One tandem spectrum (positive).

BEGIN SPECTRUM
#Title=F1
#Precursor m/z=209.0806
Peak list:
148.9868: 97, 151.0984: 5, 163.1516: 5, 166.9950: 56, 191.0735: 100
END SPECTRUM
Ion formula C11H13O4+; adduct and structure open. This scan alone may not settle the call. Some main peaks are unassigned, so the spectrum may be mixed. Eluted at 711 s.

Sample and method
Organism or sample type: Homo sapiens
Acquired on: LTQ Orbitrap Velos
Treatment: mock infection (no virus)
Material: hepatocarcinoma cell line cells
Extract: chloroform/methanol lipid phase (MPLEx)
Method: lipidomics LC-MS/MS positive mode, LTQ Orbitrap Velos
Time: 8 h
Title: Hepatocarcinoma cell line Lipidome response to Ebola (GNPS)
